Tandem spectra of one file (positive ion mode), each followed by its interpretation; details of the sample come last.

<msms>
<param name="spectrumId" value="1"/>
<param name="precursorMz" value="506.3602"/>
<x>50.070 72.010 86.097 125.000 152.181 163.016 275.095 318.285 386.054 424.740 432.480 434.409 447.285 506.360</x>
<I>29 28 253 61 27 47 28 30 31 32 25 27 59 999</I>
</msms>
Tentative composition C26H53NO6P+. The call may need more than this one scan. Estimated probability 0.64.
Peaks: 506.360 C26H53NO6P+ (precursor) | 163.016 C5H8O4P+ | 125.000 C2H6O4P+ | 86.097 C5H12N+

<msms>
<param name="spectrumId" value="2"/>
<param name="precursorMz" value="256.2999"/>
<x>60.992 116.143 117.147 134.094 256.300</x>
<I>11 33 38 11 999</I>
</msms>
Tentative composition C17H38N+.

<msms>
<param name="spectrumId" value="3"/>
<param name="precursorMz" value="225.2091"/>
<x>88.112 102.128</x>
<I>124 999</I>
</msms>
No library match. No formula scored well. Small ions: 102.128 C6H16N+, 88.112 C5H14N+.

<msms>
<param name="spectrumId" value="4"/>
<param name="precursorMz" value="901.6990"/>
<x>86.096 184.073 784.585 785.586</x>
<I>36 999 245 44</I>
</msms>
Probably PC 42:3;O, C50H94NO9P, as [M+NH4]+. Estimated probability 0.74.
Peaks: 784.585 C44H83NO8P+ (loss of C6H15NO) | 184.073 C5H15NO4P+

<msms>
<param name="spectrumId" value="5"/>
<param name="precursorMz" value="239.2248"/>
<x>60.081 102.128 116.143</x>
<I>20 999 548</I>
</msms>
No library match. No formula scored well. Small ions: 116.143 C7H18N+, 102.128 C6H16N+.

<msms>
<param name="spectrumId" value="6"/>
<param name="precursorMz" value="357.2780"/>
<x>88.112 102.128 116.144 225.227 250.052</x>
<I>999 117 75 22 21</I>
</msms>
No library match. No formula scored well. Small ions: 116.144 C7H18N+, 102.128 C6H16N+, 88.112 C5H14N+.

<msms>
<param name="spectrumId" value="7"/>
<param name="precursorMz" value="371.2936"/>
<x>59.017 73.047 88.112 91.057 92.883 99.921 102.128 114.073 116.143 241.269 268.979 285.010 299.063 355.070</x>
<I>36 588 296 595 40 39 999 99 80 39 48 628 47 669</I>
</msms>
Likely siloxane background ion. Estimated probability 0.95.

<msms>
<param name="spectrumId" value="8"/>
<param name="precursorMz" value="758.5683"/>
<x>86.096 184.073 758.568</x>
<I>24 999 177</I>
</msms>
Probably PC 34:2, C42H80NO8P, as [M+H]+. Estimated probability 0.88.
Peaks: 758.568 C42H81NO8P+ (precursor) | 184.073 C5H15NO4P+

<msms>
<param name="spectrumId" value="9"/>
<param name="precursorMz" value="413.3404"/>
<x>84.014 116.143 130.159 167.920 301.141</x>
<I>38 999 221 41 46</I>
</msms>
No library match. No formula scored well. Small ions: 130.159 C8H20N+, 116.143 C7H18N+.

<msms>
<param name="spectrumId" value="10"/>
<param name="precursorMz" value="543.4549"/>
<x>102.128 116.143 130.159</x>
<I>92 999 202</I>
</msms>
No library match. Ranked ion formulas (unconfirmed): C31H63N2O3S+ (score 0.48, explains 66%). Small ions: 130.159 C8H20N+, 116.143 C7H18N+, 102.128 C6H16N+.

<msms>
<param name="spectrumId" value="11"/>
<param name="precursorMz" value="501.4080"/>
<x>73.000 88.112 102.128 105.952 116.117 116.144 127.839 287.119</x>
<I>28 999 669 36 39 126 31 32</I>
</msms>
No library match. Ranked ion formulas (unconfirmed): C28H57N2O3S+ (score 0.42, explains 70%). Small ions: 116.144 C7H18N+, 102.128 C6H16N+, 88.112 C5H14N+.

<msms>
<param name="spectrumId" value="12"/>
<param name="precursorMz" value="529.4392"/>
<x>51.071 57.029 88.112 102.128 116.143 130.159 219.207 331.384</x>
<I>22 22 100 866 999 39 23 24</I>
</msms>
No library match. Ranked ion formulas (unconfirmed): C30H61N2O3S+ (score 0.53, explains 85%). Top candidate: [M+H]+ of C30H60N2O3S. Under C30H61N2O3S+: peaks explained: 116.143 C7H18N+, 102.128 C6H16N+, 88.112 C5H14N+.

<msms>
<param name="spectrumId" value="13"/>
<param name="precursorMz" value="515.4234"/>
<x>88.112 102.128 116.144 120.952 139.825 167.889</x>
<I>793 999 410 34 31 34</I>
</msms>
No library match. Ranked ion formulas (unconfirmed): C29H59N2O3S+ (score 0.82, explains 82%). Top candidate: [M+H]+ of C29H58N2O3S. Under C29H59N2O3S+: peaks explained: 116.144 C7H18N+, 102.128 C6H16N+, 88.112 C5H14N+.

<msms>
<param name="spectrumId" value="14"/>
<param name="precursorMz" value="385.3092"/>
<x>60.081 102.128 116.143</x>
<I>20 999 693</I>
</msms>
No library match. No formula scored well. Small ions: 116.143 C7H18N+, 102.128 C6H16N+.

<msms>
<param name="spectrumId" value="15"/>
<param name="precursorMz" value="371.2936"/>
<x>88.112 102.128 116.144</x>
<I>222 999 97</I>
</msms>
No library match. No formula scored well. Small ions: 116.144 C7H18N+, 102.128 C6H16N+, 88.112 C5H14N+.
